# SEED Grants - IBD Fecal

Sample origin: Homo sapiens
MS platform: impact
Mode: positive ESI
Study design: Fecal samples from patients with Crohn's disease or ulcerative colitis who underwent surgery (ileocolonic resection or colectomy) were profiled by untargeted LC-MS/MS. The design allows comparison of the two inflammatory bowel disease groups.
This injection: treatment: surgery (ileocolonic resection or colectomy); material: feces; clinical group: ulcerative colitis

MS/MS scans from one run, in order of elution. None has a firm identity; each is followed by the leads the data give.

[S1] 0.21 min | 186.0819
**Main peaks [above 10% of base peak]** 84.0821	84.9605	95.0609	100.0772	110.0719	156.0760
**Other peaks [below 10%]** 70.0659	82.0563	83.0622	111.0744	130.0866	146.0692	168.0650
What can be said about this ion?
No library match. No confident formula. Fragments with one fitting formula: 95.0609 C5H7N2+, 70.0659 C4H8N+.

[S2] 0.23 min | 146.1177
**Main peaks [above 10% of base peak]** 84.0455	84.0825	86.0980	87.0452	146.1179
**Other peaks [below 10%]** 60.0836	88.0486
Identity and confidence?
Ion formula C7H16NO2+; adduct and structure open. This scan alone may not settle the call.

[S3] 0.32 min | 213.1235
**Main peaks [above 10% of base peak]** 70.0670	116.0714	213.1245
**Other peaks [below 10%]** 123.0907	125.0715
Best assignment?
Ion formula C10H17N2O3+; adduct and structure open. This scan alone may not settle the call. Some main peaks are unassigned, so the spectrum may be mixed.

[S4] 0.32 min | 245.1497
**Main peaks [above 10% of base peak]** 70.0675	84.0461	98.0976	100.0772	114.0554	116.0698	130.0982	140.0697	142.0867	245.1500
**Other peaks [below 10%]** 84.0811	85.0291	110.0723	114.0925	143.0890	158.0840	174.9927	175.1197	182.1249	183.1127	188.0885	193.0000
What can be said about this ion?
Likely formula C11H21N2O4 ([M]+, ion C11H21N2O4+). Class: Carboxylic acids and derivatives. This scan alone may not settle the call.
Candidates for C11H21N2O4 [M]+, with the chance of each: C[N+](C)(C)C(CO)C(=O)N1CCCC1C(=O)O (in silico): 16%; not listed: 84%

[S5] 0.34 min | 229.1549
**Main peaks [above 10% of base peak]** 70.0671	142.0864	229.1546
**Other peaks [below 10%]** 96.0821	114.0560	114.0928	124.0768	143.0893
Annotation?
[M]+ of C11H21N2O3; best candidate, uncertain: Tmap, CC(C(=O)N1CCCC1C(=O)[O-])[N+](C)(C)C. Class: Carboxylic acids and derivatives. This scan alone may not settle the call.
Candidates for C11H20N2O3 [M]+, with the chance of each: Tmap, CC(C(=O)N1CCCC1C(=O)[O-])[N+](C)(C)C: 65%; not listed: 35%

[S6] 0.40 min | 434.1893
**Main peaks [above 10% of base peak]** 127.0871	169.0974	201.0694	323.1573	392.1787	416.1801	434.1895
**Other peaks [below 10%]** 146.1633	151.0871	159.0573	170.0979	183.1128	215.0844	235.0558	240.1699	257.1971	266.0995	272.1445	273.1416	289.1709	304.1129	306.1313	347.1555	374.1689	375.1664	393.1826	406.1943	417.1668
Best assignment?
Peaks explained: 392.1787 C15H30N5O3S2+, 169.0974 C8H13N2O2+. Likely formula C17H31N5O4S2 ([M+H]+, ion C17H32N5O4S2+).

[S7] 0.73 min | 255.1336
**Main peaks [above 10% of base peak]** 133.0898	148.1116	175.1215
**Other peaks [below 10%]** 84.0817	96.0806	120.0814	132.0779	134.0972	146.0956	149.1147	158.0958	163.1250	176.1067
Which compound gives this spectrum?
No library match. Candidate ion formulas, none certain: C12H19N2O4+ (49% of fragment height). Fragments with one fitting formula: 148.1116 C10H14N+, 134.0972 C9H12N+, 120.0814 C8H10N+, 96.0806 C6H10N+.

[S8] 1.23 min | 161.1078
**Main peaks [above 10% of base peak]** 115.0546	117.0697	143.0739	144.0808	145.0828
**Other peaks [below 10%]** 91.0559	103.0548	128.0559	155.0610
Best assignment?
Fragments: 144.0808 C10H10N+, 117.0697 C9H9+, 115.0546 C9H7+, 103.0548 C8H7+. [M+H]+ of C10H12N2, probably Tryptamine, NCCc1c[nH]c2ccccc12.
Candidates for C10H12N2 [M+H]+, with the chance of each: Tryptamine, NCCc1c[nH]c2ccccc12: 83%; not listed: 17%

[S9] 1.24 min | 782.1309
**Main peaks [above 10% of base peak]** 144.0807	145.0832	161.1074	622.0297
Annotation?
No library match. No confident formula. Fragments with one fitting formula: 161.1074 C10H13N2+, 144.0807 C10H10N+.

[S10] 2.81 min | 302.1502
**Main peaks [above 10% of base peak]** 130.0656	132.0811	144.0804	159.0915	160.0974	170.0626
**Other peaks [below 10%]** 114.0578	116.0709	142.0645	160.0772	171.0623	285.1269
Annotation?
Fragment formulas: 159.0915 C10H11N2+, 144.0804 C10H10N+, 132.0811 C9H10N+, 130.0656 C9H8N+. Likely trp-pro, NC(Cc1c[nH]c2ccccc12)C(=O)N1CCCC1C(=O)O or a close isomer (C16H19N3O3, [M+H]+).
Candidates for C16H19N3O3 [M+H]+, with the chance of each: trp-pro, NC(Cc1c[nH]c2ccccc12)C(=O)N1CCCC1C(=O)O: 85%; not listed: 15%

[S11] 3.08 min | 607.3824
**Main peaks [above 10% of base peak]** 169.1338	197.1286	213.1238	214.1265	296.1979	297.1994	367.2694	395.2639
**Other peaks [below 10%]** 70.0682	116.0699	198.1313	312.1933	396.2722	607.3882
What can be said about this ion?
Assigned ions: 296.1979 C15H26N3O3+, 213.1238 C10H17N2O3+. [M+H]+ of C30H50N6O7; a weak lead is CC(C)C(NC(=O)C1CCCN1)C(=O)NC(C(=O)NC(C(=O)N1CCCC1C(=O)N1CCCC1C(=O)O)C(C)C)C(C)C or something close to it.
Candidates for C30H50N6O7 [M+H]+, with the chance of each: CC(C)C(NC(=O)C1CCCN1)C(=O)NC(C(=O)NC(C(=O)N1CCCC1C(=O)N1CCCC1C(=O)O)C(C)C)C(C)C: 65%; CC(C)C(N)C(=O)N1CCCC1C(=O)NC(C(=O)NC(C(=O)N1CCCC1C(=O)N1CCCC1C(=O)O)C(C)C)C(C)C (in silico): 4%; not listed: 31%

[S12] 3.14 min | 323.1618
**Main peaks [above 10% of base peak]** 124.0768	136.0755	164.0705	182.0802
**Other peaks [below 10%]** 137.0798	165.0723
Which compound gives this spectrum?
Fragment formulas: 164.0705 C9H10NO2+, 136.0755 C8H10NO+. Tentative composition C16H23N2O5+.

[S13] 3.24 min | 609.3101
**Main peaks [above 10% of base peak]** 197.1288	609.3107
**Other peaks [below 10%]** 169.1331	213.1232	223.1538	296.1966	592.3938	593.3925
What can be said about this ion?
Ion formula C26H50NaO14+; adduct and structure open. Another ion of the same compound would help confirm this.

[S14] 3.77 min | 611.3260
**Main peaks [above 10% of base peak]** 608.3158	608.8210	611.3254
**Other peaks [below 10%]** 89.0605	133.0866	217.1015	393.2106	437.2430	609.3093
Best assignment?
Tentative composition C33H45N4O7+. What was isolated is the M+2 isotope of that ion.

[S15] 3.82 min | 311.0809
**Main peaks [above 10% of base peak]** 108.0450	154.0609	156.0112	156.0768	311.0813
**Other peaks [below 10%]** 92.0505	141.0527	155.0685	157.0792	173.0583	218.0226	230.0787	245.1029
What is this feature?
Assigned ions: 156.0768 C6H10N3O2+, 108.0450 C6H6NO+. [M+H]+ of C12H14N4O4S, probably Sulfadimethoxine, COc1cc(NS(=O)(=O)c2ccc(N)cc2)nc(OC)n1. Class: Benzene and substituted derivatives.
Candidates for C12H14N4O4S [M+H]+, with the chance of each: Sulfadimethoxine, COc1cc(NS(=O)(=O)c2ccc(N)cc2)nc(OC)n1: 79%; sulphamoprine, COc1cc(OC)nc(NS(=O)(=O)c2ccc(N)cc2)n1: 9%; Sulfadoxine, COc1ncnc(NS(=O)(=O)c2ccc(N)cc2)c1OC: 5%; not listed: 7%

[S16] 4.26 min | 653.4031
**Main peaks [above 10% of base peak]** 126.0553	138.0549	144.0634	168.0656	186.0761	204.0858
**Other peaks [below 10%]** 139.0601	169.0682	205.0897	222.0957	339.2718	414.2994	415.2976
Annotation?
Assigned ions: 204.0858 C8H14NO5+, 186.0761 C8H12NO4+, 138.0549 C7H8NO2+, 126.0553 C6H8NO2+. [M+H]+ of C34H56N2O10; a weak lead is CC(=O)NC1C(OC2CCC3(C)C(C2)CC(O)C2C3CCC3(C)C(C(C)CCC(=O)NCC(=O)O)CCC23)OC(CO)C(O)C1O or something close to it.
Candidates for C34H56N2O10 [M+H]+, with the chance of each: CC(=O)NC1C(OC2CC3CC(O)CCC3(C)C3CCC4(C)C(C(C)CCC(=O)NCC(=O)O)CCC4C23)OC(CO)C(O)C1O: 30%; CC(=O)NC1C(OC2CCC3(C)C(C2)CC(O)C2C3CCC3(C)C(C(C)CCC(=O)NCC(=O)O)CCC23)OC(CO)C(O)C1O: 20%; not listed: 50%

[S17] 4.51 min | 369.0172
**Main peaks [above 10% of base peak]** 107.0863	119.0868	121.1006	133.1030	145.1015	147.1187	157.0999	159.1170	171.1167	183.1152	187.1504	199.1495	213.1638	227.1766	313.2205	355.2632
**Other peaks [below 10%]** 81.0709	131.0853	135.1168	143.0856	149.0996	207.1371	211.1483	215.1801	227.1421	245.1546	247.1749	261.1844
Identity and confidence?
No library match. No confident formula. Fragments with one fitting formula: 159.1170 C12H15+, 145.1015 C11H13+, 135.1168 C10H15+, 121.1006 C9H13+, 107.0863 C8H11+.

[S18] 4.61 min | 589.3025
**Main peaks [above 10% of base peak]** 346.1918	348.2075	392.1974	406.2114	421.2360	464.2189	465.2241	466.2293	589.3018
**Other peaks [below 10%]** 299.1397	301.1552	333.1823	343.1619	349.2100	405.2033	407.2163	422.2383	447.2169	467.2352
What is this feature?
Fragments: 464.2189 C26H30N3O5+, 406.2114 C24H28N3O3+, 392.1974 C23H26N3O3+, 348.2075 C22H26N3O+. Likely formula C33H40N4O6 ([M+H]+, ion C33H41N4O6+).
Candidates for C33H40N4O6 [M+H]+, with the chance of each: CC=C1C(=CC2=NC(=Cc3[nH]c(CC4NC(=O)C(CC)=C4C)c(C)c3CCC(=O)O)C(CCC(=O)O)=C2C)NC(=O)C1C (in silico): 13%; not listed: 87%

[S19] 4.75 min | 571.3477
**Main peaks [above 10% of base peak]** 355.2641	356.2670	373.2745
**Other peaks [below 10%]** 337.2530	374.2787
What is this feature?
Ion formula C30H51O10+; adduct and structure open. Some main peaks are unassigned, so the spectrum may be mixed.
